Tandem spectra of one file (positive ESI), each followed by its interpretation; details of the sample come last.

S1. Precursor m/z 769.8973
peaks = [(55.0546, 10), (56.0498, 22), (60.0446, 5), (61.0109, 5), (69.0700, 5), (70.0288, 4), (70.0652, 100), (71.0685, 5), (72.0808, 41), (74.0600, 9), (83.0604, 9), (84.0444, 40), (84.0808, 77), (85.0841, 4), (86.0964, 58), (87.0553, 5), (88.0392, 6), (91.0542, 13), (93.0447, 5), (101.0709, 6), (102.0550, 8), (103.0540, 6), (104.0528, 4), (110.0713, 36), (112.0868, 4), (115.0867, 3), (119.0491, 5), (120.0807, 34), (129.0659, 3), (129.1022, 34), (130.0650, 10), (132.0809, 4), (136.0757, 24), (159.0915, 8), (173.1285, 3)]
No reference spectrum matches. No confident formula. Low-mass fragments fit 159.0915 C10H11N2+, 136.0757 C8H10NO+, 130.0650 C9H8N+, 129.1022 C6H13N2O+, 120.0807 C8H10N+, 110.0713 C5H8N3+, 103.0540 C8H7+, 102.0550 C4H8NO2+, 101.0709 C4H9N2O+, 93.0447 C5H5N2+, 91.0542 C7H7+, 88.0392 C3H6NO2+, 86.0964 C5H12N+, 84.0808 C5H10N+, 84.0444 C4H6NO+, 83.0604 C4H7N2+, 74.0600 C3H8NO+, 72.0808 C4H10N+, 70.0652 C4H8N+, 56.0498 C3H6N+, 55.0546 C4H7+. Possible markers: 136.0757 (tyrosine immonium), 120.0807 (phenylalanine immonium), 110.0713 (histidine immonium). Elutes at 2.5 min.

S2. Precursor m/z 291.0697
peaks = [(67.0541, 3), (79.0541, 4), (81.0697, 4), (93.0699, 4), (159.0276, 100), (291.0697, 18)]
[M+Na]+ of C10H12N4O5, probably Inosine, O=c1nc[nH]c2c1ncn2C1OC(CO)C(O)C1O. Likely class: Purine nucleosides. Elutes at 0.8 min.
Assigned peaks: 79.0541 C6H7+; 159.0276 C5H4N4NaO+; 291.0697 C10H12N4NaO5+ precursor
Possible structures for C10H12N4O5 [M+Na]+ (probability): 86% Inosine, O=c1nc[nH]c2c1ncn2C1OC(CO)C(O)C1O; 14% none of these

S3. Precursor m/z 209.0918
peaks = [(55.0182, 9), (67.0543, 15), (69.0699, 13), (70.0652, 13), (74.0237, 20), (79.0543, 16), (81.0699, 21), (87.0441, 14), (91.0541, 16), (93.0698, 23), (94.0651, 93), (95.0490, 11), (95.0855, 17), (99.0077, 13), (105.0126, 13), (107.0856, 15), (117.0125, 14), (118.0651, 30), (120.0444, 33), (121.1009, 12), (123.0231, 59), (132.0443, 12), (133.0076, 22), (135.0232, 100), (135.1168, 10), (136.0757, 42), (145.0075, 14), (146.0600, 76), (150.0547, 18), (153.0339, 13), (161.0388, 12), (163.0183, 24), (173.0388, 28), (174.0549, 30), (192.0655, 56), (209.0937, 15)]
The ion is C10H13N2O3+. Elutes at 0.5 min.
Assigned peaks: 55.0182 C3H3O+; 67.0543 C5H7+; 69.0699 C5H9+; 70.0652 C4H8N+; 74.0237 C2H4NO2+; 79.0543 C6H7+; 81.0699 C6H9+; 87.0441 C4H7O2+; 91.0541 C7H7+; 93.0698 C7H9+; 94.0651 C6H8N+; 95.0490 C6H7O+; 95.0855 C7H11+; 99.0077 C4H3O3+; 107.0856 C8H11+; 118.0651 C8H8N+ (loss of C2H5NO3); 120.0444 C7H6NO+ (loss of C3H7NO2); 121.1009 C9H13+ (loss of CN2O3); 132.0443 C8H6NO+ (loss of C2H7NO2); 136.0757 C8H10NO+ (loss of C2H3NO2); 146.0600 C9H8NO+ (loss of CH5NO2); 150.0547 C8H8NO2+ (loss of C2H5NO); 174.0549 C10H8NO2+ (loss of H2O + NH3); 192.0655 C10H10NO3+ (loss of NH3); 209.0937 C10H13N2O3+ precursor

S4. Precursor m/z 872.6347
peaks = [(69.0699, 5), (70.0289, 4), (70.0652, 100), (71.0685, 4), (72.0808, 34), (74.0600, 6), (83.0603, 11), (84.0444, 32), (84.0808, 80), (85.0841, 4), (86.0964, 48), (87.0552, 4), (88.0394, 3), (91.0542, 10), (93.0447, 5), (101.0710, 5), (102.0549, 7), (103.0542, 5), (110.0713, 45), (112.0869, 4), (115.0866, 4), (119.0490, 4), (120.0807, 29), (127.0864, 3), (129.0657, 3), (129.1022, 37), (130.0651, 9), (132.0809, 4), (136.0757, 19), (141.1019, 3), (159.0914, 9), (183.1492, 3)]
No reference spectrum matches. No confident formula. Low-mass fragments fit 159.0914 C10H11N2+, 136.0757 C8H10NO+, 130.0651 C9H8N+, 129.1022 C6H13N2O+, 120.0807 C8H10N+, 110.0713 C5H8N3+, 102.0549 C4H8NO2+, 101.0710 C4H9N2O+, 93.0447 C5H5N2+, 91.0542 C7H7+, 86.0964 C5H12N+, 84.0808 C5H10N+, 84.0444 C4H6NO+, 83.0603 C4H7N2+, 74.0600 C3H8NO+, 72.0808 C4H10N+, 70.0652 C4H8N+. Possible markers: 136.0757 (tyrosine immonium), 120.0807 (phenylalanine immonium), 110.0713 (histidine immonium). Elutes at 2.5 min.

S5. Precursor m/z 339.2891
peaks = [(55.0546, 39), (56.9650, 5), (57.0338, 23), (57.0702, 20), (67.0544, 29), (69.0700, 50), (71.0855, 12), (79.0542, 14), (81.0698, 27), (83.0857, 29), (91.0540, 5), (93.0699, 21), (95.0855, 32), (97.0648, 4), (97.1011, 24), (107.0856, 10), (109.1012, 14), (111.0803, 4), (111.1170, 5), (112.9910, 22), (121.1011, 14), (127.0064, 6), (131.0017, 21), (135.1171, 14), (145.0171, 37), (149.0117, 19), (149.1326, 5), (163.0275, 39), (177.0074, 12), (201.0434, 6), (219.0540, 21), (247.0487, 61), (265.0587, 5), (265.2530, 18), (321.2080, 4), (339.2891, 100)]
The ion is C21H39O3+. Likely class: Glycerolipids. Elutes at 1.8 min.
Assigned peaks: 55.0546 C4H7+; 57.0338 C3H5O+; 57.0702 C4H9+; 67.0544 C5H7+; 69.0700 C5H9+; 71.0855 C5H11+; 79.0542 C6H7+; 81.0698 C6H9+; 83.0857 C6H11+; 91.0540 C7H7+; 93.0699 C7H9+; 95.0855 C7H11+; 97.0648 C6H9O+; 97.1011 C7H13+; 107.0856 C8H11+; 109.1012 C8H13+; 111.0803 C7H11O+; 111.1170 C8H15+; 121.1011 C9H13+; 135.1171 C10H15+; 149.1326 C11H17+; 265.2530 C18H33O+ (loss of C3H6O2); 339.2891 C21H39O3+ precursor

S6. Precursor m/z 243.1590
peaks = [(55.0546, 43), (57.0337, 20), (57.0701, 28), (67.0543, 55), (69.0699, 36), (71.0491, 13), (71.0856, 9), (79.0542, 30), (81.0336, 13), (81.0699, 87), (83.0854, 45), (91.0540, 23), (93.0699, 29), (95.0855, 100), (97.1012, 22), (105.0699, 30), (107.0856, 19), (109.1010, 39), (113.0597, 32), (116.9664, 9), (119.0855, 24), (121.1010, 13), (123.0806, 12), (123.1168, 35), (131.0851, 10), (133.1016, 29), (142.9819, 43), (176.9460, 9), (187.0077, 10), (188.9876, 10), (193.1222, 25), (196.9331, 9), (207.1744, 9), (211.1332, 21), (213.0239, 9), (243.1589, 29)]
Likely formula C13H22O4 ([M+H]+, ion C13H23O4+). Elutes at 1.9 min.
Assigned peaks: 55.0546 C4H7+; 57.0337 C3H5O+; 57.0701 C4H9+; 67.0543 C5H7+; 69.0699 C5H9+; 71.0491 C4H7O+; 71.0856 C5H11+; 79.0542 C6H7+; 81.0336 C5H5O+; 81.0699 C6H9+; 83.0854 C6H11+; 91.0540 C7H7+; 93.0699 C7H9+; 95.0855 C7H11+; 97.1012 C7H13+; 105.0699 C8H9+; 107.0856 C8H11+; 109.1010 C8H13+; 113.0597 C6H9O2+; 119.0855 C9H11+; 121.1010 C9H13+; 123.0806 C8H11O+; 123.1168 C9H15+; 131.0851 C10H11+; 133.1016 C10H13+; 193.1222 C12H17O2+ (loss of CH6O2); 211.1332 C12H19O3+ (loss of CH4O); 243.1589 C13H23O4+ precursor

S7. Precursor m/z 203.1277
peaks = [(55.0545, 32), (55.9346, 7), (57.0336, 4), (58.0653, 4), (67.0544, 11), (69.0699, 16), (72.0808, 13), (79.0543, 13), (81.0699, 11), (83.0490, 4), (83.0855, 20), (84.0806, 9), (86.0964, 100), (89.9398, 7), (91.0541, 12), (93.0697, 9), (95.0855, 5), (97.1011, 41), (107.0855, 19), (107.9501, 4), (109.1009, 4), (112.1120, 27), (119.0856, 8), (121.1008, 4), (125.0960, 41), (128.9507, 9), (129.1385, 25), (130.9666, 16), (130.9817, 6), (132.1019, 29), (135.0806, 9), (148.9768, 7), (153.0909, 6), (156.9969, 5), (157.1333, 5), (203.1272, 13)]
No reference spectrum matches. No confident formula. Low-mass fragments fit 132.1019 C6H14NO2+, 129.1385 C7H17N2+, 125.0960 C8H13O+, 112.1120 C7H14N+, 97.1011 C7H13+, 95.0855 C7H11+, 86.0964 C5H12N+, 84.0806 C5H10N+, 83.0855 C6H11+, 81.0699 C6H9+, 72.0808 C4H10N+, 69.0699 C5H9+, 67.0544 C5H7+, 55.0545 C4H7+. Possible markers: 86.0964 (leucine or isoleucine immonium). Elutes at 0.8 min.

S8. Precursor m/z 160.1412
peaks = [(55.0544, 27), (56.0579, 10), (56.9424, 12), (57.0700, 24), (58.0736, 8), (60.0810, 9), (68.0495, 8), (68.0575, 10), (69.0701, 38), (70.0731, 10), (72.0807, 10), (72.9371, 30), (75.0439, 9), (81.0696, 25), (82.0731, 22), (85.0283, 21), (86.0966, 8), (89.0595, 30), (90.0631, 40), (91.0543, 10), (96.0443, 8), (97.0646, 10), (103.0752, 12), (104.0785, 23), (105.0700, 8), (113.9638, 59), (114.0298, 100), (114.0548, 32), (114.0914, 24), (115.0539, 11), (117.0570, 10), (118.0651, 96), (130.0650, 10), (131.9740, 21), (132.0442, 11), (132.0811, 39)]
Tentative composition C9H19O2+. What was isolated is the M+1 isotope of that ion. Elutes at 0.2 min.

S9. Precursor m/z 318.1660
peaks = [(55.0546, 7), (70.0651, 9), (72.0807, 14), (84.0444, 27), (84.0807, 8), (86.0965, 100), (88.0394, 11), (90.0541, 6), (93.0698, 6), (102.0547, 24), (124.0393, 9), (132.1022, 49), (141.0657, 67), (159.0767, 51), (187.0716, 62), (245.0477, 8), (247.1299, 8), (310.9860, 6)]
Tentatively Gly-Glu-Leu, CC(C)CC(NC(=O)C(CCC(=O)O)NC(=O)CN)C(=O)O or a related isomer (C13H23N3O6, [M+H]+). Likely class: Carboxylic acids and derivatives. Elutes at 1.1 min.
Assigned peaks: 55.0546 C4H7+; 70.0651 C4H8N+; 72.0807 C4H10N+; 84.0444 C4H6NO+; 84.0807 C5H10N+; 86.0965 C5H12N+; 88.0394 C3H6NO2+; 90.0541 C3H8NO2+; 93.0698 C7H9+; 102.0547 C4H8NO2+; 124.0393 C6H6NO2+; 132.1022 C6H14NO2+; 141.0657 C6H9N2O2+; 159.0767 C6H11N2O3+; 187.0716 C7H11N2O4+
Possible structures for C13H23N3O6 [M+H]+ (probability): 33% Gly-Glu-Leu, CC(C)CC(NC(=O)C(CCC(=O)O)NC(=O)CN)C(=O)O; 9% Gly-Glu-Ile, CCC(C)C(NC(=O)C(CCC(=O)O)NC(=O)CN)C(=O)O; 58% none of these

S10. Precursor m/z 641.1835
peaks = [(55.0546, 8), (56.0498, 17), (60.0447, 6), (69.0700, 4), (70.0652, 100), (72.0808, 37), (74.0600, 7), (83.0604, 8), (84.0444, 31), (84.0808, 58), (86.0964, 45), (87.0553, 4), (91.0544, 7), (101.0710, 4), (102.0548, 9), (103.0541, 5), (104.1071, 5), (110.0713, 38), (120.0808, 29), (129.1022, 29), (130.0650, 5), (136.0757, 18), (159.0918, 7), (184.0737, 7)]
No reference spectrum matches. No confident formula. Low-mass fragments fit 159.0918 C10H11N2+, 136.0757 C8H10NO+, 129.1022 C6H13N2O+, 120.0808 C8H10N+, 110.0713 C5H8N3+, 102.0548 C4H8NO2+, 91.0544 C7H7+, 86.0964 C5H12N+, 84.0808 C5H10N+, 84.0444 C4H6NO+, 83.0604 C4H7N2+, 74.0600 C3H8NO+, 72.0808 C4H10N+, 70.0652 C4H8N+, 60.0447 C2H6NO+, 56.0498 C3H6N+, 55.0546 C4H7+. Possible markers: 136.0757 (tyrosine immonium), 120.0808 (phenylalanine immonium), 110.0713 (histidine immonium). Elutes at 2.5 min.

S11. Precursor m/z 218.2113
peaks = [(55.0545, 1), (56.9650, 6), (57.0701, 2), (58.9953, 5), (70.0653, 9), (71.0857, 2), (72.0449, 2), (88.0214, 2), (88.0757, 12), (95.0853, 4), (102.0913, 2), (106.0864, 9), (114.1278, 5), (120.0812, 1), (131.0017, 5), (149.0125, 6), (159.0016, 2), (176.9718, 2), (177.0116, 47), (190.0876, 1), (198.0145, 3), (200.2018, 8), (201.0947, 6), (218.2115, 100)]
The ion is C12H28NO2+. Elutes at 2.4 min.

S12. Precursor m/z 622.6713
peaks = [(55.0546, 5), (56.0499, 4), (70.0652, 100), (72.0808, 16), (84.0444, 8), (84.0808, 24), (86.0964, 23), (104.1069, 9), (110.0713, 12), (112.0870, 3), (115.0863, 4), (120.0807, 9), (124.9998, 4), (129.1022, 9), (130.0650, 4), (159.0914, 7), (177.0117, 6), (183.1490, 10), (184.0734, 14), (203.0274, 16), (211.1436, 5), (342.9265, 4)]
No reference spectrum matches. No confident formula. Low-mass fragments fit 159.0914 C10H11N2+, 129.1022 C6H13N2O+, 120.0807 C8H10N+, 110.0713 C5H8N3+, 104.1069 C5H14NO+, 86.0964 C5H12N+, 84.0808 C5H10N+, 84.0444 C4H6NO+, 72.0808 C4H10N+, 70.0652 C4H8N+, 55.0546 C4H7+. Possible markers: 84.0808 (lysine or pipecolate immonium), 70.0652 (proline immonium). Elutes at 2.5 min.

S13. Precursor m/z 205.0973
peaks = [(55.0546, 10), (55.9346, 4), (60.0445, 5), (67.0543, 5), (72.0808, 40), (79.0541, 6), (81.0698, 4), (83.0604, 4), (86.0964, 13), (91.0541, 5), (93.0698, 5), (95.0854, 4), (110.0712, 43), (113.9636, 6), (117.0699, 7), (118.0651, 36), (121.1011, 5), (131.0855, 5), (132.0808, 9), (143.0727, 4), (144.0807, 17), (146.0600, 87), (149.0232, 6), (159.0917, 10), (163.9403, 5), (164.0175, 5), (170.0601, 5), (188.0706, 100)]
Tentatively Tryptophan, NC(Cc1c[nH]c2ccccc12)C(=O)O (C11H12N2O2, [M+H]+). Likely class: Indoles and derivatives. Elutes at 2.1 min.
Assigned peaks: 55.0546 C4H7+; 60.0445 C2H6NO+; 67.0543 C5H7+; 79.0541 C6H7+; 81.0698 C6H9+; 91.0541 C7H7+; 93.0698 C7H9+; 117.0699 C9H9+ (loss of C2H4N2O2); 118.0651 C8H8N+ (loss of C3H5NO2); 121.1011 C9H13+ (loss of C2N2O2); 131.0855 C10H11+ (loss of CH2N2O2); 132.0808 C9H10N+ (loss of C2H3NO2); 144.0807 C10H10N+ (loss of CH3NO2); 146.0600 C9H8NO+ (loss of C2H5NO); 159.0917 C10H11N2+ (loss of CH2O2); 170.0601 C11H8NO+ (loss of H2O + NH3); 188.0706 C11H10NO2+ (loss of NH3)
Possible structures for C11H12N2O2 [M+H]+ (probability): 65% Tryptophan, NC(Cc1c[nH]c2ccccc12)C(=O)O; 4% 2-(1H-indol-3-ylmethylamino)acetic acid, O=C(O)CNCc1c[nH]c2ccccc12; 31% none of these

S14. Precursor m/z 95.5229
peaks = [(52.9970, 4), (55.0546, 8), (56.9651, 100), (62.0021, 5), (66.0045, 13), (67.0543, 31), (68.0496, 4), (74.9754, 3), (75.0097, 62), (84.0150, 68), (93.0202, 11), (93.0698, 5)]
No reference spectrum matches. No confident formula. Elutes at 1.7 min.

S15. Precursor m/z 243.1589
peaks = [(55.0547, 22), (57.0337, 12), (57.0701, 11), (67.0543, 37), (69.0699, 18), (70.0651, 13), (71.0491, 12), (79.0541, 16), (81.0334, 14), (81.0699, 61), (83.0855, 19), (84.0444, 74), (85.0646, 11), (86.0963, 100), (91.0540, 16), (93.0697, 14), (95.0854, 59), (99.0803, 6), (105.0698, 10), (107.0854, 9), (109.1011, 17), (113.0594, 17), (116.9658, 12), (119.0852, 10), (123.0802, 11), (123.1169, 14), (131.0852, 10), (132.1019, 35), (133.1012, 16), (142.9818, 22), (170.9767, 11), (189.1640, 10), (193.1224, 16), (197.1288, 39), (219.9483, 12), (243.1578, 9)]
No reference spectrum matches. No confident formula. Low-mass fragments fit 123.1169 C9H15+, 123.0802 C8H11O+, 113.0594 C6H9O2+, 109.1011 C8H13+, 107.0854 C8H11+, 99.0803 C6H11O+, 95.0854 C7H11+, 93.0697 C7H9+, 86.0963 C5H12N+, 85.0646 C5H9O+, 83.0855 C6H11+, 81.0699 C6H9+, 81.0334 C5H5O+, 79.0541 C6H7+, 71.0491 C4H7O+, 70.0651 C4H8N+, 69.0699 C5H9+, 67.0543 C5H7+, 57.0701 C4H9+, 57.0337 C3H5O+, 55.0547 C4H7+. Possible markers: 86.0963 (leucine or isoleucine immonium). Elutes at 0.8 min.

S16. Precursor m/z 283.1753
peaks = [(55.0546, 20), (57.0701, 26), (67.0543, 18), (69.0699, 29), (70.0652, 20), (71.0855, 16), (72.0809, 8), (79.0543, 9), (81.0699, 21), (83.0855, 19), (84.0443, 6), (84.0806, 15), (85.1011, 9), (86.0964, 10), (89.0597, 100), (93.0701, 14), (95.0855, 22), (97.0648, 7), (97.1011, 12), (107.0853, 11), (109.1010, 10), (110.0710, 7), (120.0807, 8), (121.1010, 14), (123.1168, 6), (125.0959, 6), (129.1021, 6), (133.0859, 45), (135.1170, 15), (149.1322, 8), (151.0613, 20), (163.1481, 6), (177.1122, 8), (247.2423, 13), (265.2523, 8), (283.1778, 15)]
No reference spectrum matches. Tentative formulas, best first: C13H23N4O3+ (96% of fragment height). Low-mass fragments fit 151.0613 C6H7N4O+, 133.0859 C6H13O3+, 129.1021 C6H13N2O+, 120.0807 C8H10N+, 110.0710 C5H8N3+, 89.0597 C4H9O2+, 86.0964 C5H12N+, 85.1011 C6H13+, 84.0806 C5H10N+, 84.0443 C4H6NO+, 83.0855 C6H11+, 81.0699 C6H9+, 79.0543 C6H7+, 72.0809 C4H10N+, 71.0855 C5H11+, 70.0652 C4H8N+, 69.0699 C5H9+, 67.0543 C5H7+, 57.0701 C4H9+, 55.0546 C4H7+. Possible markers: 133.0859 (polyethylene glycol unit), 89.0597 (polyethylene glycol unit), 84.0806 (lysine or pipecolate immonium). Elutes at 2.1 min.

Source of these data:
Mass spectrometer: Q Exactive
Preparation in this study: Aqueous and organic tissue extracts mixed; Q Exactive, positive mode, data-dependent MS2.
This injection: run type: pooled QC; method: Q Exactive, positive mode, ddMS2
Dataset: Mice GIMap Oesophagus Positive
Repository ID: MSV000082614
